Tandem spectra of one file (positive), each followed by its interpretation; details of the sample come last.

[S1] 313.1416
(91.054, 100)[C7H7+] (149.023, 43)[C8H5O3+ (loss of C11H16O)] (193.133, 8)
Interpretation: [M+H]+ of C19H20O4; probably Benzyl butyl phthalate, CCCCOC(=O)c1ccccc1C(=O)OCc1ccccc1 or a near isomer. Class: Benzene and substituted derivatives. RT = 25.4 min CE 35.
Chance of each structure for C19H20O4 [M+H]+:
Benzyl butyl phthalate, CCCCOC(=O)c1ccccc1C(=O)OCc1ccccc1 (0.86)
not listed (0.14)

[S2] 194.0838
(194.084, 100)[precursor] (72.081, 45)[C4H10N+ (loss of C3H6O3S)] (147.080, 45) (123.011, 30)[C3H7O3S+ (loss of C4H9N)] (148.112, 6) (135.116, 6) (71.073, 4) (141.022, 4)
Interpretation: C7H16NO3S+; most likely C7H17NO4S as [M+H-H2O]+. No structure assigned. This scan alone may not settle the call. RT = 25.9 min CE 35.
Chance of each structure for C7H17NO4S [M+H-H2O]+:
3-[2-hydroxypropyl(methyl)amino]propane-1-sulfonic acid, CC(O)CN(C)CCCS(=O)(=O)O (0.32)
not listed (0.68)

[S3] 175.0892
(130.032, 100)[C5H8NOS+ (loss of C2H7N)] (88.022, 79)[C3H6NS+ (loss of C4H9NO)]
Interpretation: Best ion formula, uncertain: C7H15N2OS+. RT = 25.6 min CE 35.

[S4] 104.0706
(86.060, 100)[C4H8NO+ (loss of H2O)] (104.071, 87)[precursor] (57.034, 19)[C3H5O+ (loss of CH5NO)] (58.066, 10)[C3H8N+ (loss of CH2O2)] (87.045, 6)[C4H7O2+ (loss of NH3)] (61.093, 5)
Interpretation: [M+H]+ of C4H9NO2; best candidate, uncertain: 3-aminoisobutanoic acid, CC(CN)C(=O)O. RT = 25.6 min CE 35.
Chance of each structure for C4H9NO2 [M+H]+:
3-aminoisobutanoic acid, CC(CN)C(=O)O (0.62)
not listed (0.38)

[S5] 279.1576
(149.023, 100)[C8H5O3+ (loss of C8H18O)]
Interpretation: C16H23O4+; most likely C16H22O4 as [M+H]+. No structure assigned. Class: Benzene and substituted derivatives. RT = 25.8 min CE 35.
Chance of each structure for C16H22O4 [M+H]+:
Dibutyl phthalate, CCCCOC(=O)c1ccccc1C(=O)OCCCC (0.27)
Diisobutyl phthalate, CC(C)COC(=O)c1ccccc1C(=O)OCC(C)C (0.06)
MEHP, CCCCC(CC)COC(=O)c1ccccc1C(=O)O (0.03)
not listed (0.64)

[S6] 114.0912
(70.066, 100)[C4H8N+ (loss of C2H4O)] (88.076, 43)[C4H10NO+ (loss of C2H2)] (61.079, 20) (80.071, 19)
Interpretation: C6H12NO+; most likely C6H11NO as [M+H]+. No structure assigned. RT = 25.8 min CE 35.
Chance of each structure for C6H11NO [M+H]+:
2,4,5-trimethyl-2,5-dihydro-1,3-oxazole, CC1=NC(C)OC1C (0.14)
not listed (0.86)

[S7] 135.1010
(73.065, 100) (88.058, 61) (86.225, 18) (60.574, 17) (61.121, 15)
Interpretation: [M+H]+ of C6H14O3; a weak lead is 2-(2-Ethoxyethoxy)ethanol, CCOCCOCCO or something close to it. RT = 25.5 min CE 35.

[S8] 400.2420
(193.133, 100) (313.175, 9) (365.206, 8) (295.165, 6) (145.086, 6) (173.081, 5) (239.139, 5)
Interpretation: Formula candidates: C19H34N3O6+ (score 0.62, explains 92%). The first would be C19H33N3O6 as [M+H]+. Under C19H34N3O6+: main product ions: 365.206 C19H29N2O5+, 313.175 C15H25N2O5+, 295.165 C15H23N2O4+, 239.139 C12H19N2O3+, 193.133 C11H17N2O+, 173.081 C8H13O4+, 145.086 C7H13O3+. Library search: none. RT = 25.6 min CE 35.

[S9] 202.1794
(202.180, 100)[precursor] (102.091, 34)[C5H12NO+ (loss of C6H12O)] (62.060, 9)[C2H8NO+ (loss of C9H16O)] (172.938, 2) (102.871, 2) (54.066, 2)
Interpretation: [M+H]+ of C11H23NO2, probably 4-Hydroxy-1-(2-hydroxyethyl)-2,2,6,6-tetramethylpiperidine, CC1(C)CC(O)CC(C)(C)N1CCO. RT = 25.5 min CE 35.
Chance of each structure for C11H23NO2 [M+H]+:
4-Hydroxy-1-(2-hydroxyethyl)-2,2,6,6-tetramethylpiperidine, CC1(C)CC(O)CC(C)(C)N1CCO (0.77)
not listed (0.23)

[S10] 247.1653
(124.087, 100)[C6H10N3+ (loss of C6H9N3)] (148.086, 6)[C8H10N3+ (loss of C4H9N3)]
Interpretation: Best ion formula, uncertain: C12H19N6+. RT = 25.6 min CE 35.

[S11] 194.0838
(194.084, 100)[precursor] (147.080, 57) (72.081, 52)[C4H10N+ (loss of C3H6O3S)] (123.011, 31)[C3H7O3S+ (loss of C4H9N)] (141.021, 6) (148.111, 6) (71.073, 5) (135.116, 3) (91.054, 3)[C7H7+ (loss of H9NO3S)] (147.035, 2)
Interpretation: C7H16NO3S+; most likely C7H17NO4S as [M+H-H2O]+. No structure assigned. This scan alone may not settle the call. RT = 25.5 min CE 35.
Chance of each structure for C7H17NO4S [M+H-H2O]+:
3-[2-hydroxypropyl(methyl)amino]propane-1-sulfonic acid, CC(O)CN(C)CCCS(=O)(=O)O (0.32)
not listed (0.68)

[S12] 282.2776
(83.086, 100)[C6H11+ (loss of C12H25NO)] (111.117, 68)[C8H15+ (loss of C10H21NO)] (97.102, 59)[C7H13+ (loss of C11H23NO)] (95.086, 49)[C7H11+ (loss of C11H25NO)] (121.101, 47)[C9H13+ (loss of C9H23NO)] (149.133, 47)[C11H17+ (loss of C7H19NO)] (100.076, 41)[C5H10NO+ (loss of C13H26)] (282.278, 39)[precursor] (109.102, 39)[C8H13+ (loss of C10H23NO)] (57.071, 37)[C4H9+] (125.096, 35)[C8H13O+ (loss of C10H23N)] (135.117, 35)[C10H15+ (loss of C8H21NO)] (81.071, 34)[C6H9+] (71.086, 33)[C5H11+] (86.060, 30)[C4H8NO+ (loss of C14H28)] (69.070, 28)[C5H9+] (114.092, 28)[C6H12NO+ (loss of C12H24)] (63.889, 25)
Interpretation: C18H36NO+; most likely C18H35NO as [M+H]+. No structure assigned. Class: Fatty Acyls. RT = 25.6 min CE 35.

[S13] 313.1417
(91.054, 100)[C7H7+] (149.023, 45)[C8H5O3+ (loss of C11H16O)] (193.133, 8)
Interpretation: [M+H]+ of C19H20O4; probably Benzyl butyl phthalate, CCCCOC(=O)c1ccccc1C(=O)OCc1ccccc1 or a near isomer. RT = 25.8 min CE 35.
Chance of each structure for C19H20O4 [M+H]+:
Benzyl butyl phthalate, CCCCOC(=O)c1ccccc1C(=O)OCc1ccccc1 (0.86)
not listed (0.14)

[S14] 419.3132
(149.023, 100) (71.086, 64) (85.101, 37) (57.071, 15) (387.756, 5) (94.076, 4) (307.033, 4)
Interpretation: Formula candidates: C26H43O4+ (score 0.87, explains 77%). Under C26H43O4+: assigned ions: 149.023 C8H5O3+, 85.101 C6H13+, 71.086 C5H11+, 57.071 C4H9+. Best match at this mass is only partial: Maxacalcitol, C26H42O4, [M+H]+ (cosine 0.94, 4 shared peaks). RT = 25.6 min CE 35.

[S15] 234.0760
(144.992, 100)[C3H6NaO3S+ (loss of C4H11NO)] (234.075, 38)[precursor] (112.073, 14)[C4H11NNaO+ (loss of C3H6O3S)] (217.107, 12) (173.081, 9) (155.070, 7) (193.095, 5)
Interpretation: [M+Na]+ of C7H17NO4S; best candidate, uncertain: C[N+](C)(CCO)CCCS(=O)(=O)[O-]. Class: Organic sulfonic acids and derivatives. RT = 25.5 min CE 35.
Chance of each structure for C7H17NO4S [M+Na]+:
C[N+](C)(CCO)CCCS(=O)(=O)[O-] (0.59)
not listed (0.41)

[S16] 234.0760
(144.993, 100)[C3H6NaO3S+ (loss of C4H11NO)] (234.075, 36)[precursor] (112.073, 19)[C4H11NNaO+ (loss of C3H6O3S)] (217.106, 11) (173.081, 8) (155.070, 6) (193.093, 5) (163.003, 5)[C3H8NaO4S+ (loss of C4H9N)]
Interpretation: [M+Na]+ of C7H17NO4S; best candidate, uncertain: C[N+](C)(CCO)CCCS(=O)(=O)[O-]. Class: Organic sulfonic acids and derivatives. RT = 25.9 min CE 35.
Chance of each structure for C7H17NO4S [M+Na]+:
C[N+](C)(CCO)CCCS(=O)(=O)[O-] (0.59)
not listed (0.41)

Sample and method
Organism: Mus musculus
Mass spectrometer: Thermo Q Exactive Orbitrap
Study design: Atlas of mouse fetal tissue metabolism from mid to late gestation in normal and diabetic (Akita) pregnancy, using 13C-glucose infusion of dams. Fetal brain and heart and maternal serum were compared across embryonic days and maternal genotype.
Sample metadata: treatment: 13C-glucose infusion of dam for 3 hours; time: embryonic day 12; material: fetal brain; genotype: wild type dam; health: normal pregnancy (euglycemic)
Title: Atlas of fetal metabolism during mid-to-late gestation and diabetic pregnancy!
